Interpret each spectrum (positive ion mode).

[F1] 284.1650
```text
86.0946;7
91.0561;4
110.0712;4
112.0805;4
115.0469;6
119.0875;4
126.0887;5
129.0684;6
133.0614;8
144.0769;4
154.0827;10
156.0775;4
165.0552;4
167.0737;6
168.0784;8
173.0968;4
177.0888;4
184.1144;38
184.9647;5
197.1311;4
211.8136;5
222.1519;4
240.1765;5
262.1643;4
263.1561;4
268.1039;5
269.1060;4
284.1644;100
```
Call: Ion formula probably C18H22NO2+. Observed at 192 s.

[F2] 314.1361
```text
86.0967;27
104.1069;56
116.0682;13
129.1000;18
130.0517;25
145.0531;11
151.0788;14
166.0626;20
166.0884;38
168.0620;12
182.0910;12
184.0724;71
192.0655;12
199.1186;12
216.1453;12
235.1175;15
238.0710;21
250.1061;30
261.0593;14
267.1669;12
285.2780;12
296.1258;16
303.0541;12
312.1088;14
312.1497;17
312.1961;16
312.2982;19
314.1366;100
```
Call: Neutral losses: H2O to 296.1258. Small ions: 104.1069 C5H14NO+, 86.0967 C5H12N+. Commonly read as 104.1069 (choline), though other structures fit. No formula scored well. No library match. Observed at 54 s.

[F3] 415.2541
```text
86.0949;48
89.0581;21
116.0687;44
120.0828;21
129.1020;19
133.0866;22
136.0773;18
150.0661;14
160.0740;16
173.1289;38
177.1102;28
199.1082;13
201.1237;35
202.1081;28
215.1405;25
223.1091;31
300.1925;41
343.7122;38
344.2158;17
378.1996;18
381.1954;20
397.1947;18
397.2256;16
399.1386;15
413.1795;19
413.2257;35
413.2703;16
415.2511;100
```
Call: Small ions: 133.0866 C6H13O3+. Commonly read as 133.0866 (polyethylene glycol unit), though other structures fit. No formula scored well. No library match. Observed at 155 s.

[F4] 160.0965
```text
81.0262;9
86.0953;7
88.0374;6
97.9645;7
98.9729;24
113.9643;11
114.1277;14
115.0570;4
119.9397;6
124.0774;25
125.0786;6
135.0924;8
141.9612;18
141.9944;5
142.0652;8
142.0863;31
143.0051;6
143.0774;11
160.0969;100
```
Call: Ion formula C7H14NO3+; adduct and structure open. Observed at 57 s.

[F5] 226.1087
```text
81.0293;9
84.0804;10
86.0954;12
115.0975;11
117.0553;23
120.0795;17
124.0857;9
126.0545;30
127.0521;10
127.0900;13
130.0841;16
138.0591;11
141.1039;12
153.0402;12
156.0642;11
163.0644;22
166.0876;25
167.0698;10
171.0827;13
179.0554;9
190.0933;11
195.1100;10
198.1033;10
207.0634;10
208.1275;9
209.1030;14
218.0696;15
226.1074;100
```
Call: Ion formula probably C11H16NO4+. This scan alone may not settle the call. Observed at 57 s.

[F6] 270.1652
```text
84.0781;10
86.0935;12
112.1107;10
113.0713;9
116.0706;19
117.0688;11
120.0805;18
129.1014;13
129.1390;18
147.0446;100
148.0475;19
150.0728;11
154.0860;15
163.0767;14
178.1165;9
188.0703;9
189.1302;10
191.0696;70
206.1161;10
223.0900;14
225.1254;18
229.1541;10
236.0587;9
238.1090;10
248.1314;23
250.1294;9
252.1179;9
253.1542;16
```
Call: Small ions: 129.1390 C7H17N2+, 113.0713 C5H9N2O+. No formula scored well. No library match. Observed at 153 s.

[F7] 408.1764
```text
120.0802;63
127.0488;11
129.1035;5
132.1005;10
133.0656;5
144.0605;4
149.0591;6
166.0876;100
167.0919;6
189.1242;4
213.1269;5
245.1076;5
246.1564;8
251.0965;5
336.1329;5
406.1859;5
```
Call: Likely formula C19H25N3O7 ([M+H]+, ion C19H26N3O7+). Observed at 73 s.

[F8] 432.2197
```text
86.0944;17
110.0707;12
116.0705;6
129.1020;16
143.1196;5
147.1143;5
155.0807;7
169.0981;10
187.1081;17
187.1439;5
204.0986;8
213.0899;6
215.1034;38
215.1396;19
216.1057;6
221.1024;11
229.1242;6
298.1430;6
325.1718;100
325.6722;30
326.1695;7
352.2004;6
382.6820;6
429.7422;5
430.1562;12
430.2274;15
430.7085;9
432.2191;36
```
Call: Small ions: 116.0705 C5H10NO2+, 110.0707 C5H8N3+. No formula scored well. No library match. Observed at 120 s.

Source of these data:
Organism: Mus musculus
Instrument: maXis
Preparation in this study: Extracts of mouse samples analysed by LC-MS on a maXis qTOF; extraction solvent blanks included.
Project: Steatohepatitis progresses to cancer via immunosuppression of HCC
